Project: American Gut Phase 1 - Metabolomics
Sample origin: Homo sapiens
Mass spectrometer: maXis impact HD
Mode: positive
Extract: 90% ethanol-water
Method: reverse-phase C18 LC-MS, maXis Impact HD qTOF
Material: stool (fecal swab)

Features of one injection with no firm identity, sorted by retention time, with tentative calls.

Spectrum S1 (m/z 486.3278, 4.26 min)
- TOP (over 60%): 143.1056 [C8H15O2+]
- HIGH (25 to 60%): 486.3234 [C22H48NO10+ precursor]
- MID (5 to 25%): 89.0605 [C4H9O2+] 123.0781 133.0846 144.1092 469.2981 [C22H45O10+] 484.0769 484.7744
- LOW (up to 5%): 170.1375 182.9455 199.0193 414.4393 484.2597
Call: Ion formula probably C22H48NO10+. This ion alone may not settle the call. Confidence 0.85.

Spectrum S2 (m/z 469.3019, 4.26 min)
- TOP (over 60%): 143.1058 [C8H15O2+]
- MID (5 to 25%): 93.0658 129.0658 144.1080 149.1002 155.1017 174.1379 195.1130 231.1380 [C15H19O2+] 234.0759 239.0973 263.0830 275.1121 283.0956
Call: Ion formula C22H45O10+; adduct and structure open. A better scan would help confirm this. Confidence 0.91.

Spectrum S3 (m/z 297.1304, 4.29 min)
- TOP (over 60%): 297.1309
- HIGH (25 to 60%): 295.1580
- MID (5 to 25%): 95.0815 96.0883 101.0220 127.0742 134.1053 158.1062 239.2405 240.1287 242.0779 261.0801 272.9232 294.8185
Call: Ion formula probably C13H22NaO6+. A better scan would help confirm this.

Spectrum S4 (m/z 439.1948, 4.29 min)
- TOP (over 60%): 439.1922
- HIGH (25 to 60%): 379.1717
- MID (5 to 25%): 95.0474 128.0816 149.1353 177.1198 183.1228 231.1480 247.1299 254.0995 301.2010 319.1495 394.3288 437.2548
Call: Ion formula probably C20H32NaO9+. A better scan would help confirm this.

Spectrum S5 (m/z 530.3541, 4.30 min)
- TOP (over 60%): 143.1058 [C8H15O2+]
- HIGH (25 to 60%): 144.1116 513.3245 [C24H49O11+] 530.3542 [C24H52NO11+ precursor]
- MID (5 to 25%): 133.0889 177.1125 193.1010 [C15H13+] 197.0966 [C14H13O+] 233.0958 [C17H13O+] 303.2310 337.1355 443.0103 481.2707 528.2958
Call: Likely formula C24H48O11 ([M+NH4]+, ion C24H52NO11+). Likely class: Fatty Acyls. A better scan would help confirm this. Confidence 0.92.
Chance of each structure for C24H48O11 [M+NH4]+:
  CCCCCC(=O)OCCOCCOCCOCCOCCOCCOCCOCCOCCO: 0.39
  CCC(C)CC(=O)OCCOCCOCCOCCOCCOCCOCCOCCOCCO (in silico): 0.06
  other: 0.55

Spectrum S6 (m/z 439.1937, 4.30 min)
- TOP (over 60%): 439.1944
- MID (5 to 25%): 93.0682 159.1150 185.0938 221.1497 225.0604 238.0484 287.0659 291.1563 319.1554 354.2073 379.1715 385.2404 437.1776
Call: Ion formula probably C20H32NaO9+.

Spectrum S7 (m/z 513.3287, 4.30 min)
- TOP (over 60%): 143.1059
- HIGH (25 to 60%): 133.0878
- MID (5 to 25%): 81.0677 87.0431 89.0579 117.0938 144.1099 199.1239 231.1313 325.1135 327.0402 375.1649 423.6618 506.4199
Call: Ion formula probably C24H49O11+. A better scan would help confirm this. Much of the strong signal is not assigned to this ion.

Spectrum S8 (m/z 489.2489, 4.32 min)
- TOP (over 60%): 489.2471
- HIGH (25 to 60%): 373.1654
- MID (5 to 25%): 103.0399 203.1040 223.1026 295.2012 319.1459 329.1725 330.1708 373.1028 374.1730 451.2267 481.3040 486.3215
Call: Ion formula probably C25H38NaO8+. A better scan would help confirm this.

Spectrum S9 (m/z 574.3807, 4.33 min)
- TOP (over 60%): 143.1061 [C8H15O2+]
- HIGH (25 to 60%): 574.3748 [C26H56NO12+ precursor]
- MID (5 to 25%): 89.0585 90.0614 133.0856 [C6H13O3+] 144.1123 155.0753 156.0886 177.1089 179.1081 227.7845 557.3547 [C26H53O12+] 559.3609 572.3566
Call: Ion formula C26H56NO12+; adduct and structure open. A better scan would help confirm this. Confidence 0.94.

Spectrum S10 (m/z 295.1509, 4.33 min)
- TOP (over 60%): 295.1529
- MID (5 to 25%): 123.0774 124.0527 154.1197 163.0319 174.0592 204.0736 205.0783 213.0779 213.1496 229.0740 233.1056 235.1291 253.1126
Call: Ion formula probably C14H24NaO5+. A better scan would help confirm this.

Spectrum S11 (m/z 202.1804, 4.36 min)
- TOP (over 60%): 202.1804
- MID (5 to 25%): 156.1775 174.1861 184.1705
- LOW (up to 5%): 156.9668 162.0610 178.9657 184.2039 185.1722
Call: Ion formula C11H24NO2+; adduct and structure open. A better scan would help confirm this.

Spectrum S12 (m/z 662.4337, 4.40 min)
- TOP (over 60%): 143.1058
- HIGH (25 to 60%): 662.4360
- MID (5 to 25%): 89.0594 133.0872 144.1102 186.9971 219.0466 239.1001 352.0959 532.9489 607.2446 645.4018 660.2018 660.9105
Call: Fragments with one fitting formula: 89.0594 C4H9O2+. Often a marker: 89.0594 (polyethylene glycol unit); isomers are possible. No formula scored well. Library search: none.

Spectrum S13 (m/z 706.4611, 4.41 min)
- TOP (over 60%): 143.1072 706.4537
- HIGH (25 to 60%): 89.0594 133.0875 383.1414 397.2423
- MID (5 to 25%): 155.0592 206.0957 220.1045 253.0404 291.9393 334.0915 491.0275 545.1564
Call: Ion formula probably C32H68NO15+. A better scan would help confirm this.

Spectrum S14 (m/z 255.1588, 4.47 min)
- TOP (over 60%): 195.1372 [C12H19O2+]
- HIGH (25 to 60%): 255.1609 [C14H23O4+ precursor]
- MID (5 to 25%): 89.0578 109.0984 140.9985 141.9577 151.1467 178.9720 237.1519 237.1756 238.1779
- LOW (up to 5%): 112.0848 126.0611 153.0834
Call: Ion formula probably C14H23O4+. Confidence 0.64.

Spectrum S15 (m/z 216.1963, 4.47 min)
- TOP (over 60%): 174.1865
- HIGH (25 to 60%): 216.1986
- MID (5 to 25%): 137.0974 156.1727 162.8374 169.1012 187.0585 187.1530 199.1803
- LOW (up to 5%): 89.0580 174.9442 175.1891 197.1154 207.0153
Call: Ion formula C12H26NO2+; adduct and structure open. A better scan would help confirm this.
